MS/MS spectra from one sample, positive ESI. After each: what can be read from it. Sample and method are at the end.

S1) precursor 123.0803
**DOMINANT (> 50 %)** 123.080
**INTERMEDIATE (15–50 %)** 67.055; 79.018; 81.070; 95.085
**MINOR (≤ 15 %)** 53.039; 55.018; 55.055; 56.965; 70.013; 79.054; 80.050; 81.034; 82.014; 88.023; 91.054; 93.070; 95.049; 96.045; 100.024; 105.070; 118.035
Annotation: Ion C8H11O+, likely [M+H]+ of C8H10O; structure open. Confidence 0.86. RT 3.9 min.
Fragment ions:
123.080 = precursor
105.070 = C8H9+
95.085 = C7H11+
95.049 = C6H7O+
93.070 = C7H9+
91.054 = C7H7+
81.070 = C6H9+
81.034 = C5H5O+
79.054 = C6H7+
79.018 = C5H3O+
67.055 = C5H7+
55.055 = C4H7+
55.018 = C3H3O+
53.039 = C4H5+

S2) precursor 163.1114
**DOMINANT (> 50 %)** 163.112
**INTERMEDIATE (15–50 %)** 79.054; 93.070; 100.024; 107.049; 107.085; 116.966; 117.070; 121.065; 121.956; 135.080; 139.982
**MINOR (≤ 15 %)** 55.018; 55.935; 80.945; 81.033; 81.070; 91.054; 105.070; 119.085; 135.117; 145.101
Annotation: Composition C11H15O+; not identified further. Confidence 0.98. RT 3.9 min.
Fragment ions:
163.112 = precursor
145.101 = C11H13+
135.117 = C10H15+
135.080 = C9H11O+
121.065 = C8H9O+
119.085 = C9H11+
117.070 = C9H9+
107.085 = C8H11+
107.049 = C7H7O+
105.070 = C8H9+
93.070 = C7H9+
91.054 = C7H7+
81.070 = C6H9+
81.033 = C5H5O+
79.054 = C6H7+
55.018 = C3H3O+

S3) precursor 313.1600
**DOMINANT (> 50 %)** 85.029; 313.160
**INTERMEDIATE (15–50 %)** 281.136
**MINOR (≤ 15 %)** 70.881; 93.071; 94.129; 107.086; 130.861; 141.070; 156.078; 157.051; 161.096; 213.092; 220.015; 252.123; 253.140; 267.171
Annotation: Mass differences fit C2H4O2 to 253.140. By mass alone: 141.070 C11H9+, 107.086 C8H11+, 85.029 C4H5O2+. RT 3.9 min.

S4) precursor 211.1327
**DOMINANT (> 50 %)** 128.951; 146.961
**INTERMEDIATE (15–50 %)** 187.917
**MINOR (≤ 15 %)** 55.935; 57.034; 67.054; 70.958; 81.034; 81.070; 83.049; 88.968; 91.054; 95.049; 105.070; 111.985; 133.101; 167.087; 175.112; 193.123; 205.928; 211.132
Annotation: Ion formula probably C12H19O3+. Much of the strong signal is not assigned to this ion. RT 3.8 min.

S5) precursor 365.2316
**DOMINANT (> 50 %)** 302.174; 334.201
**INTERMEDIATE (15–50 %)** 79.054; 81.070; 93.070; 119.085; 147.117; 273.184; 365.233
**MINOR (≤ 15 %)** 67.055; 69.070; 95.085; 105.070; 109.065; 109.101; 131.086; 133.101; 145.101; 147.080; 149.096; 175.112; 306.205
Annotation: Composition C21H33O5+; not identified further. RT 3.9 min.

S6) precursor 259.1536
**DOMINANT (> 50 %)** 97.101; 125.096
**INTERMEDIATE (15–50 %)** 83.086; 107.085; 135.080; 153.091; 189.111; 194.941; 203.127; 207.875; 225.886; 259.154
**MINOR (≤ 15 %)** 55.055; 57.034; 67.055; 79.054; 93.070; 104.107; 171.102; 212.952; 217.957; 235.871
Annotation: Ion C13H23O5+, likely [M+H]+ of C13H22O5; structure open. Confidence 0.84. RT 3.7 min.
Fragment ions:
259.154 = precursor
203.127 = C10H19O4+
171.102 = C9H15O3+
153.091 = C9H13O2+
135.080 = C9H11O+
125.096 = C8H13O+
107.085 = C8H11+
97.101 = C7H13+
93.070 = C7H9+
83.086 = C6H11+
79.054 = C6H7+
67.055 = C5H7+
57.034 = C3H5O+
55.055 = C4H7+
Ranked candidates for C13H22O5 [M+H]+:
COC(=O)CCCCCCCC(=O)OCC1CO1 (in silico), p=0.05
9-[(3-methyloxiran-2-yl)methoxy]-9-oxononanoic acid, CC1OC1COC(=O)CCCCCCCC(=O)O, p=0.04
10-(oxiran-2-ylmethoxy)-10-oxodecanoic acid, O=C(O)CCCCCCCCC(=O)OCC1CO1, p=0.03
something else, p=0.88

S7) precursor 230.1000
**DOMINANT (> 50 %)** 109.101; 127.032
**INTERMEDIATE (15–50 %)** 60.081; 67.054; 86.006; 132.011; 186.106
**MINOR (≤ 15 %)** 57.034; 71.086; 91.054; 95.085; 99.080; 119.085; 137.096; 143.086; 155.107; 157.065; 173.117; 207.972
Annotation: By mass alone: 119.085 C9H11+, 99.080 C6H11O+, 71.086 C5H11+, 67.054 C5H7+, 60.081 C3H10N+, 57.034 C3H5O+. RT 3.6 min.

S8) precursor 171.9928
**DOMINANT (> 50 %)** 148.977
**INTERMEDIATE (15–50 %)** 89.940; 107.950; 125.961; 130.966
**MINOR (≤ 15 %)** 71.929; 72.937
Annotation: Likely inorganic or metal-containing ion. Confidence 0.80. RT 3.8 min.

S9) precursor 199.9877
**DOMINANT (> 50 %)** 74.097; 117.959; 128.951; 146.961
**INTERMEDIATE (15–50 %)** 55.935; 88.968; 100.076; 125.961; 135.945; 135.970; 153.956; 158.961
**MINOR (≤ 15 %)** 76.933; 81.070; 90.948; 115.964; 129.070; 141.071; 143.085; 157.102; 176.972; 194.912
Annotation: Likely inorganic or metal-containing ion. Confidence 0.80. RT 3.9 min.

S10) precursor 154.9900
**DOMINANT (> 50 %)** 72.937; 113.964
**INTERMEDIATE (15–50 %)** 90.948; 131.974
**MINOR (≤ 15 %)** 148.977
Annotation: Likely inorganic or metal-containing ion. Confidence 0.80. RT 3.8 min.

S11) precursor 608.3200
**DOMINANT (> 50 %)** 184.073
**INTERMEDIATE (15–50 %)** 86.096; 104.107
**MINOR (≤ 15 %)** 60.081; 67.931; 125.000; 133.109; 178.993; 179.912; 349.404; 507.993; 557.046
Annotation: By mass alone: 104.107 C5H14NO+, 86.096 C5H12N+, 60.081 C3H10N+. Formula candidates: C28H51NO11P+, score 0.27; C30H51NNaO8S+, score 0.15. RT 3.9 min.

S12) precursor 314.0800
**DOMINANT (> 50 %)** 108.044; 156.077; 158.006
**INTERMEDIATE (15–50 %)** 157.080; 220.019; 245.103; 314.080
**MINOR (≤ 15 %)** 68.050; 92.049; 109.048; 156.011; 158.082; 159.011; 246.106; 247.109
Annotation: Formula candidates: C12H16N3O5S+, score 0.70. If right, neutral C12H15N3O5S, [M+H]+. Assuming C12H16N3O5S+: main product ions: 156.077 C6H10N3O2+, 156.011 C6H6NO2S+, 108.044 C6H6NO+, 92.049 C6H6N+, 68.050 C4H6N+. RT 3.6 min.

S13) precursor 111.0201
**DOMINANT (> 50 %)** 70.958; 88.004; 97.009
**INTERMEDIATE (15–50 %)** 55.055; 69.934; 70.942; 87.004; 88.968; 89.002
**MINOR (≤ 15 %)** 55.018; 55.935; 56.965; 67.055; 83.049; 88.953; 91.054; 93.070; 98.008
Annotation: By mass alone: 55.018 C3H3O+. RT 3.9 min.

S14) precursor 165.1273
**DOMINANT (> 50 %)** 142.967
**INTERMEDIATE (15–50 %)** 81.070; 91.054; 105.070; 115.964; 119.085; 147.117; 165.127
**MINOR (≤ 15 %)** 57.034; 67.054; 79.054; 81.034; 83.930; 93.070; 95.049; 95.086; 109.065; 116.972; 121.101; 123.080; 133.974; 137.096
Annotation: Composition C11H17O+; not identified further. Confidence 1.00. RT 3.6 min.
Fragment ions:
165.127 = precursor
147.117 = C11H15+
137.096 = C9H13O+
123.080 = C8H11O+
121.101 = C9H13+
119.085 = C9H11+
109.065 = C7H9O+
105.070 = C8H9+
95.086 = C7H11+
95.049 = C6H7O+
93.070 = C7H9+
91.054 = C7H7+
81.070 = C6H9+
81.034 = C5H5O+
79.054 = C6H7+
67.054 = C5H7+
57.034 = C3H5O+

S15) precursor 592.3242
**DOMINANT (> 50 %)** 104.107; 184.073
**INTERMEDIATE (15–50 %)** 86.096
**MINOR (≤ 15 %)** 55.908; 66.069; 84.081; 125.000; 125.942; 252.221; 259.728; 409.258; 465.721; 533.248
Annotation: [M+H]+ of C28H50NO10P; a weak lead is 2-(prostaglandin H2)-glycero-3-phosphocholine, CCCCCC(O)C=CC1C2CC(OO2)C1CC=CCCCC(=O)OC(CO)COP(=O)([O-])OCC[N+](C)(C)C or something close to it. Class: Fatty Acyls. Confidence 0.51. RT 3.7 min.
Fragment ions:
409.258 = C23H37O6+
184.073 = C5H15NO4P+
125.000 = C2H6O4P+
104.107 = C5H14NO+
86.096 = C5H12N+
Ranked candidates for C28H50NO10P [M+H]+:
2-(prostaglandin H2)-glycero-3-phosphocholine, CCCCCC(O)C=CC1C2CC(OO2)C1CC=CCCCC(=O)OC(CO)COP(=O)([O-])OCC[N+](C)(C)C, p=0.16
2-(prostaglandin E2)-glycero-3-phosphocholine, CCCCCC(O)C=CC1C(O)CC(=O)C1CC=CCCCC(=O)OC(CO)COP(=O)([O-])OCC[N+](C)(C)C, p=0.12
something else, p=0.72

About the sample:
Sample origin: Mus musculus
Acquired on: Q Exactive
Study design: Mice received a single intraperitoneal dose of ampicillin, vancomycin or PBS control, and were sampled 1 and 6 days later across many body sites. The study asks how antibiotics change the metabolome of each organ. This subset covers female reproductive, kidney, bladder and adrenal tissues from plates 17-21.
This injection: sex: female; method: C18 reverse phase, positive ESI, Q Exactive; extract: methanol-water (1:1); material: kidney
Project: ABX 3D Mouse Plates 17-21
